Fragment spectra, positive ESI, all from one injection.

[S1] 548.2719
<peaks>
84.081(6) [C5H10N+]
86.097(34) [C5H12N+]
87.045(11) [C4H7O2+]
89.060(12) [C4H9O2+]
103.039(100) [C4H7O3+]
103.076(7) [C5H11O2+]
120.081(30) [C8H10N+]
129.102(6) [C6H13N2O+]
131.070(5) [C6H11O3+]
133.086(9) [C6H13O3+]
136.076(5) [C8H10NO+]
147.065(10) [C6H11O4+]
183.149(73) [C10H19N2O+]
189.123(12) [C8H17N2O3+]
211.144(43) [C11H19N2O2+]
213.087(4)
217.097(7) [C12H13N2O2+]
235.112(5) [C17H15O+]
263.103(7) [C13H15N2O4+]
286.176(81) [C13H24N3O4+]
326.171(4) [C15H24N3O5+]
360.155(8) [C18H22N3O5+]
</peaks>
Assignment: Ion C26H38N5O8+, likely [M+H]+ of C26H37N5O8; structure open. Class: Polypeptides. Retention 4.5 min.

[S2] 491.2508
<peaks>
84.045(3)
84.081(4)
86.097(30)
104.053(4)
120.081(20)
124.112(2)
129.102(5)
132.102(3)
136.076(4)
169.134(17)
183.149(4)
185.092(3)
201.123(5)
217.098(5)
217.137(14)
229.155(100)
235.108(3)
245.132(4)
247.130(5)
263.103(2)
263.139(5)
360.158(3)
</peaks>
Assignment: By mass alone: 169.134 C9H17N2O+, 120.081 C8H10N+, 86.097 C5H12N+. Often a marker: 120.081 (phenylalanine immonium), 86.097 (leucine or isoleucine immonium); isomers are possible. No formula scored well. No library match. Retention 4.6 min.

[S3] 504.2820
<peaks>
84.045(8) [C4H6NO+]
84.081(12) [C5H10N+]
86.097(100) [C5H12N+]
89.060(10)
104.053(7)
117.055(24) [C5H9O3+]
120.081(37) [C8H10N+]
129.102(12) [C6H13N2O+]
141.102(11) [C7H13N2O+]
143.118(23) [C7H15N2O+]
157.134(8) [C8H17N2O+]
169.097(10) [C8H13N2O2+]
171.113(10) [C8H15N2O2+]
183.149(8) [C10H19N2O+]
205.097(10) [C11H13N2O2+]
217.134(99) [C13H17N2O+]
242.150(7) [C11H20N3O3+]
245.129(45) [C14H17N2O2+]
302.150(70) [C16H20N3O3+]
387.239(37) [C21H31N4O3+]
415.234(19) [C22H31N4O4+]
504.282(30) [C25H38N5O6+ precursor]
</peaks>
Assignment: Tentative composition C25H38N5O6+. Retention 4.7 min.

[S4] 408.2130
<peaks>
84.045(13) [C4H6NO+]
84.081(4) [C5H10N+]
86.097(100) [C5H12N+]
102.055(10) [C4H8NO2+]
120.081(61) [C8H10N+]
129.066(4) [C5H9N2O2+]
129.102(4) [C6H13N2O+]
132.102(21) [C6H14NO2+]
136.076(38) [C8H10NO+]
166.086(34) [C9H12NO2+]
186.091(5) [C12H12NO+]
197.129(17) [C10H17N2O2+]
215.139(44) [C10H19N2O3+]
225.124(4)
231.113(21) [C13H15N2O2+]
243.134(16) [C11H19N2O4+]
249.123(12) [C13H17N2O3+]
249.160(19) [C14H21N2O2+]
259.108(3)
277.118(7) [C14H17N2O4+]
277.154(5) [C15H21N2O3+]
295.165(5) [C15H23N2O4+]
</peaks>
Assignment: Ion C20H30N3O6+, likely [M+H]+ of C20H29N3O6; structure open. Class: Polypeptides. Retention 4.5 min.
Chance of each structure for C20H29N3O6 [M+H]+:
Glu-Leu-Phe, CC(C)CC(NC(=O)C(N)CCC(=O)O)C(=O)NC(Cc1ccccc1)C(=O)O, p=0.08
Glu-Ile-Phe, CCC(C)C(NC(=O)C(N)CCC(=O)O)C(=O)NC(Cc1ccccc1)C(=O)O, p=0.03
none of these, p=0.89

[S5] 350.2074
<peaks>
84.081(4)
86.097(100) [C5H12N+]
120.081(24) [C8H10N+]
129.102(5) [C6H13N2O+]
136.076(2)
157.134(40) [C8H17N2O+]
166.086(32) [C9H12NO2+]
185.128(28) [C9H17N2O2+]
191.118(3)
237.123(18) [C12H17N2O3+]
</peaks>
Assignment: [M+H]+ of C18H27N3O4; probably Ile-Ala-Phe, CCC(C)C(N)C(=O)NC(C)C(=O)NC(Cc1ccccc1)C(=O)O or a near isomer. Class: Polypeptides. Retention 4.3 min.
Chance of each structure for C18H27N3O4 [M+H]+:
Ile-Ala-Phe, CCC(C)C(N)C(=O)NC(C)C(=O)NC(Cc1ccccc1)C(=O)O, p=0.73
Leu-Ala-Phe, CC(C)CC(N)C(=O)NC(C)C(=O)NC(Cc1ccccc1)C(=O)O, p=0.06
none of these, p=0.21

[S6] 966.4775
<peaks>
86.097(100) [C5H12N+]
129.103(23) [C6H13N2O+]
136.076(31) [C8H10NO+]
140.144(15) [C9H18N+]
201.123(10) [C9H17N2O3+]
203.066(10) [C7H11N2O5+]
215.139(12) [C10H19N2O3+]
226.118(8) [C10H16N3O3+]
227.175(10) [C12H23N2O2+]
243.134(19) [C11H19N2O4+]
244.130(8)
253.119(19) [C12H17N2O4+]
260.088(31) [C9H14N3O6+]
270.182(8) [C13H24N3O3+]
272.124(15) [C11H18N3O5+]
313.151(12)
331.162(15) [C13H23N4O6+]
341.146(9)
359.156(15)
444.246(13)
454.230(10)
472.240(17)
</peaks>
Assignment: Tentative composition C43H68N9O16+. Retention 4.6 min.

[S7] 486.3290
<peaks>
84.045(4)
84.081(8) [C5H10N+]
86.097(100) [C5H12N+]
110.072(3)
120.081(7) [C8H10N+]
129.102(10) [C6H13N2O+]
132.102(3)
136.076(3)
143.118(3)
157.134(54) [C8H17N2O+]
185.129(67) [C9H17N2O2+]
185.165(27) [C10H21N2O+]
189.123(10) [C8H17N2O3+]
199.181(4)
213.160(18) [C11H21N2O2+]
227.176(3)
253.191(11) [C14H25N2O2+]
284.197(5) [C14H26N3O3+]
298.213(44) [C15H28N3O3+]
302.208(4)
369.286(6) [C19H37N4O3+]
397.281(7) [C20H37N4O4+]
</peaks>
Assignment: Tentatively CCC(C)C(N)C(=O)NC(C)C(=O)NC(C)C(=O)NC(CC(C)C)C(=O)NC(C(=O)O)C(C)C or a related isomer (C23H43N5O6, [M+H]+). Retention 4.5 min.

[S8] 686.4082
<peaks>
84.045(5) [C4H6NO+]
84.081(9) [C5H10N+]
86.097(100) [C5H12N+]
120.081(7) [C8H10N+]
129.102(9) [C6H13N2O+]
136.076(6) [C8H10NO+]
143.118(8) [C7H15N2O+]
148.061(8) [C5H10NO4+]
157.134(7) [C8H17N2O+]
171.113(10) [C8H15N2O2+]
185.129(11) [C9H17N2O2+]
197.128(5) [C10H17N2O2+]
199.181(5) [C11H23N2O+]
219.097(6) [C8H15N2O5+]
239.175(6) [C13H23N2O2+]
242.150(7) [C11H20N3O3+]
284.197(18) [C14H26N3O3+]
313.187(6)
327.239(4) [C16H31N4O3+]
355.234(13)
426.271(8)
686.417(4) [C31H56N7O10+ precursor]
</peaks>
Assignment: Ion C31H56N7O10+, likely [M+H]+ of C31H55N7O10; structure open. Retention 4.5 min.

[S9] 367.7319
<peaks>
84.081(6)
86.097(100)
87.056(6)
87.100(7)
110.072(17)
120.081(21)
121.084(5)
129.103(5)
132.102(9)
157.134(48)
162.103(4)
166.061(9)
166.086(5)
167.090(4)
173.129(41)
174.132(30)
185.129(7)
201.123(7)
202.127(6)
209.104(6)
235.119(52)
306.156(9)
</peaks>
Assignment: By mass alone: 157.134 C8H17N2O+, 132.102 C6H14NO2+, 120.081 C8H10N+, 110.072 C5H8N3+, 87.056 C3H7N2O+, 86.097 C5H12N+, 84.081 C5H10N+. Often a marker: 120.081 (phenylalanine immonium), 110.072 (histidine immonium), 86.097 (leucine or isoleucine immonium); isomers are possible. No formula scored well. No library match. Retention 4.6 min.

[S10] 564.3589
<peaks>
84.081(10)
86.097(59)
87.045(12) [C4H7O2+]
87.056(8)
89.060(100) [C4H9O2+]
120.081(20)
129.102(10)
133.086(65) [C6H13O3+]
143.118(18)
171.113(14)
177.112(15) [C8H17O4+]
182.081(8) [C9H12NO3+]
185.165(29)
195.040(9)
212.066(25)
213.160(35)
229.093(59)
252.061(10)
269.088(14) [C9H17O9+]
286.114(44) [C9H20NO9+]
312.228(8)
354.177(8)
</peaks>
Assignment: Tentative composition C24H54NO13+. Class: Organooxygen compounds. Retention 4.4 min.

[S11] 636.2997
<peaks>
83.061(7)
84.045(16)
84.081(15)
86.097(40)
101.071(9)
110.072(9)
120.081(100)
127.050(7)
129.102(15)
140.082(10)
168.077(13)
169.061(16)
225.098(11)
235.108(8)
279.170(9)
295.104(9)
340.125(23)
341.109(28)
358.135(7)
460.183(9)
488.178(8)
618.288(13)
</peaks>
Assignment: By mass alone: 169.061 C7H9N2O3+, 168.077 C7H10N3O2+, 140.082 C6H10N3O+, 129.102 C6H13N2O+, 127.050 C5H7N2O2+, 120.081 C8H10N+, 110.072 C5H8N3+, 101.071 C4H9N2O+, 86.097 C5H12N+, 84.081 C5H10N+, 84.045 C4H6NO+, 83.061 C4H7N2+. Often a marker: 120.081 (phenylalanine immonium), 86.097 (leucine or isoleucine immonium), 84.081 (lysine or pipecolate immonium); isomers are possible. No formula scored well. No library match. Retention 4.3 min.

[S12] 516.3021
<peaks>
84.045(11) [C4H6NO+]
84.081(16) [C5H10N+]
86.097(100) [C5H12N+]
102.055(7) [C4H8NO2+]
110.072(7) [C5H8N3+]
120.081(14) [C8H10N+]
129.102(18) [C6H13N2O+]
132.102(7) [C6H14NO2+]
136.076(7) [C8H10NO+]
143.118(7) [C7H15N2O+]
155.082(7) [C7H11N2O2+]
157.134(9) [C8H17N2O+]
173.092(7) [C7H13N2O3+]
173.129(21) [C8H17N2O2+]
185.165(12) [C10H21N2O+]
199.181(10) [C11H23N2O+]
201.087(8) [C8H13N2O4+]
201.123(21) [C9H17N2O3+]
213.160(7) [C11H21N2O2+]
227.175(8) [C12H23N2O2+]
272.125(9) [C11H18N3O5+]
314.207(9) [C15H28N3O4+]
</peaks>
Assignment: Ion C23H42N5O8+, likely [M+H]+ of C23H41N5O8; structure open. Retention 4.4 min.

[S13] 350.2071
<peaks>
86.097(91) [C5H12N+]
120.081(34) [C8H10N+]
157.134(100) [C8H17N2O+]
166.086(20) [C9H12NO2+]
185.129(25) [C9H17N2O2+]
191.118(4) [C11H15N2O+]
279.170(3)
</peaks>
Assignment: [M+H]+ of C18H27N3O4; probably Ile-Ala-Phe, CCC(C)C(N)C(=O)NC(C)C(=O)NC(Cc1ccccc1)C(=O)O or a near isomer. Class: Polypeptides. Retention 4.7 min.
Chance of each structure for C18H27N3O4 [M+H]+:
Ile-Ala-Phe, CCC(C)C(N)C(=O)NC(C)C(=O)NC(Cc1ccccc1)C(=O)O, p=0.72
Leu-Ala-Phe, CC(C)CC(N)C(=O)NC(C)C(=O)NC(Cc1ccccc1)C(=O)O, p=0.06
none of these, p=0.22

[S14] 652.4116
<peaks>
84.045(9)
84.081(13)
86.097(48)
87.045(17) [C4H7O2+]
89.060(100) [C4H9O2+]
101.072(3)
102.055(5)
104.053(5)
110.072(6)
120.081(17)
129.102(14)
130.050(3)
131.070(4) [C6H11O3+]
133.086(65) [C6H13O3+]
136.076(20)
169.134(8)
173.129(9)
177.112(16) [C8H17O4+]
183.149(4)
197.128(5)
201.123(9)
215.139(3)
</peaks>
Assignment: Tentative composition C28H62NO15+. This spectrum alone may not be enough to confirm it. Retention 4.7 min.

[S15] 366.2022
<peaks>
84.081(3)
86.097(37) [C5H12N+]
87.056(10) [C3H7N2O+]
111.044(3)
120.081(41) [C8H10N+]
128.107(5) [C7H14NO+]
129.102(4)
132.102(5) [C6H14NO2+]
136.062(13)
150.078(3)
162.091(4) [C10H12NO+]
166.086(12) [C9H12NO2+]
173.129(100) [C8H17N2O2+]
180.102(2)
201.124(18) [C9H17N2O3+]
207.113(9) [C11H15N2O2+]
219.134(6) [C9H19N2O4+]
235.108(6) [C12H15N2O3+]
349.187(2)
</peaks>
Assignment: Tentatively Ser-Leu-Phe, CC(C)CC(NC(=O)C(N)CO)C(=O)NC(Cc1ccccc1)C(=O)O or a related isomer (C18H27N3O5, [M+H]+). Class: Polypeptides. Retention 4.7 min.
Chance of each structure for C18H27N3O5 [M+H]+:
Ser-Leu-Phe, CC(C)CC(NC(=O)C(N)CO)C(=O)NC(Cc1ccccc1)C(=O)O, p=0.26
Ser-Ile-Phe, CCC(C)C(NC(=O)C(N)CO)C(=O)NC(Cc1ccccc1)C(=O)O, p=0.07
none of these, p=0.67

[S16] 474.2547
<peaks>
84.045(4)
84.081(6)
86.097(37)
87.045(12) [C4H7O2+]
87.100(6)
89.060(7) [C4H9O2+]
103.039(52) [C4H7O3+]
103.076(8) [C5H11O2+]
104.107(6)
117.055(100) [C5H9O3+]
120.081(10)
129.102(6)
132.102(5)
133.086(5) [C6H13O3+]
147.065(5) [C6H11O4+]
161.081(11) [C7H13O4+]
215.139(8)
216.143(7)
231.170(6)
232.173(5)
243.134(12)
244.137(11)
</peaks>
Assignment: Tentative composition C19H40NO12+. This spectrum alone may not be enough to confirm it. Retention 4.6 min.

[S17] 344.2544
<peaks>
84.045(2)
84.081(4) [C5H10N+]
86.097(100) [C5H12N+]
120.081(5) [C8H10N+]
129.102(3)
132.102(6) [C6H14NO2+]
185.165(90) [C10H21N2O+]
199.181(4)
213.160(36) [C11H21N2O2+]
231.170(3)
245.186(10) [C12H25N2O3+]
</peaks>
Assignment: Tentatively Val-Leu-Ile, CCC(C)C(NC(=O)C(CC(C)C)NC(=O)C(N)C(C)C)C(=O)O or a related isomer (C17H33N3O4, [M+H]+). Class: Polypeptides. Retention 4.4 min.

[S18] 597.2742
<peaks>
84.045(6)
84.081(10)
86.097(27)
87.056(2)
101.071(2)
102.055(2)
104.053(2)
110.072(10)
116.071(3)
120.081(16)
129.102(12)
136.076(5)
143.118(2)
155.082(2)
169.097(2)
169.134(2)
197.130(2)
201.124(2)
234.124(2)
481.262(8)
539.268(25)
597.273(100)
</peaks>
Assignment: By mass alone: 169.134 C9H17N2O+, 169.097 C8H13N2O2+, 155.082 C7H11N2O2+, 143.118 C7H15N2O+, 136.076 C8H10NO+, 129.102 C6H13N2O+, 120.081 C8H10N+, 116.071 C5H10NO2+, 110.072 C5H8N3+, 102.055 C4H8NO2+, 101.071 C4H9N2O+, 87.056 C3H7N2O+, 86.097 C5H12N+, 84.081 C5H10N+, 84.045 C4H6NO+. Often a marker: 136.076 (tyrosine immonium), 120.081 (phenylalanine immonium), 110.072 (histidine immonium); isomers are possible. No formula scored well. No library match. Retention 4.6 min.

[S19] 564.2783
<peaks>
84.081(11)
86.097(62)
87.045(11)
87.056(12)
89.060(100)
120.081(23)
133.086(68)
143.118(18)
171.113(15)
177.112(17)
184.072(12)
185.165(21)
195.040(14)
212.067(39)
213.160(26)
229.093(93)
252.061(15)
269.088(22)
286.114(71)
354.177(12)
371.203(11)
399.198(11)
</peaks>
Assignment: By mass alone: 171.113 C8H15N2O2+, 143.118 C7H15N2O+, 133.086 C6H13O3+, 120.081 C8H10N+, 89.060 C4H9O2+, 87.056 C3H7N2O+, 87.045 C4H7O2+, 86.097 C5H12N+, 84.081 C5H10N+. Often a marker: 133.086 (polyethylene glycol unit), 120.081 (phenylalanine immonium), 89.060 (polyethylene glycol unit); isomers are possible. No formula scored well. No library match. Retention 4.3 min.

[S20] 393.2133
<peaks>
84.081(7) [C5H10N+]
86.097(83) [C5H12N+]
87.056(6) [C3H7N2O+]
120.081(100) [C8H10N+]
129.102(6) [C6H13N2O+]
130.065(20) [C9H8N+]
132.102(6) [C6H14NO2+]
143.118(7) [C7H15N2O+]
155.118(7) [C8H15N2O+]
166.086(7) [C9H12NO2+]
172.076(8) [C11H10NO+]
175.087(16) [C10H11N2O+]
183.113(6) [C9H15N2O2+]
200.071(5) [C12H10NO2+]
200.139(29) [C9H18N3O2+]
217.097(20) [C12H13N2O2+]
223.108(5) [C11H15N2O3+]
228.134(7) [C10H18N3O3+]
234.124(61) [C12H16N3O2+]
262.119(11) [C13H16N3O3+]
279.170(6) [C15H23N2O3+]
359.160(7)
</peaks>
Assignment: Tentatively Asn-Phe-Leu, CC(C)CC(NC(=O)C(Cc1ccccc1)NC(=O)C(N)CC(N)=O)C(=O)O or a related isomer (C19H28N4O5, [M+H]+). Class: Polypeptides. Retention 4.5 min.
Chance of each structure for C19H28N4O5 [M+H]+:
Asn-Phe-Leu, CC(C)CC(NC(=O)C(Cc1ccccc1)NC(=O)C(N)CC(N)=O)C(=O)O, p=0.32
Asn-Phe-Ile, CCC(C)C(NC(=O)C(Cc1ccccc1)NC(=O)C(N)CC(N)=O)C(=O)O, p=0.09
none of these, p=0.59

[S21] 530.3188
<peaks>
84.045(12) [C4H6NO+]
84.081(16) [C5H10N+]
86.097(100) [C5H12N+]
102.055(11) [C4H8NO2+]
120.081(17) [C8H10N+]
129.102(18) [C6H13N2O+]
132.102(7) [C6H14NO2+]
136.076(7) [C8H10NO+]
143.118(34) [C7H15N2O+]
171.113(29) [C8H15N2O2+]
183.113(9) [C9H15N2O2+]
185.165(18) [C10H21N2O+]
187.072(7) [C7H11N2O4+]
197.129(7) [C10H17N2O2+]
199.180(7) [C11H23N2O+]
201.123(19) [C9H17N2O3+]
213.160(10) [C11H21N2O2+]
215.139(15) [C10H19N2O3+]
229.118(14) [C10H17N2O4+]
243.134(8) [C11H19N2O4+]
282.145(7) [C13H20N3O4+]
300.155(23) [C13H22N3O5+]
</peaks>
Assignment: Ion C24H44N5O8+, likely [M+H]+ of C24H43N5O8; structure open. Retention 4.3 min.

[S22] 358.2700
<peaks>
86.097(100) [C5H12N+]
132.102(2)
199.181(52) [C11H23N2O+]
227.175(16) [C12H23N2O2+]
245.186(6) [C12H25N2O3+]
</peaks>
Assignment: Ion C18H36N3O4+, likely [M+H]+ of C18H35N3O4; structure open. Retention 4.6 min.
Chance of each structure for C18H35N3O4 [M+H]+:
Leu-leu-leu, CC(C)CC(N)C(=O)NC(CC(C)C)C(=O)NC(CC(C)C)C(=O)O, p=0.15
Ile-Ile-Ile, CCC(C)C(N)C(=O)NC(C(=O)NC(C(=O)O)C(C)CC)C(C)CC, p=0.04
none of these, p=0.81

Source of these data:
Source given for the study: Lingulodinium
Mass spectrometer: Q Exactive
Run details: method: positive mode; setting: coastal pier, red tide bloom; material: seawater dissolved organic matter (PPL extracted)
Dataset: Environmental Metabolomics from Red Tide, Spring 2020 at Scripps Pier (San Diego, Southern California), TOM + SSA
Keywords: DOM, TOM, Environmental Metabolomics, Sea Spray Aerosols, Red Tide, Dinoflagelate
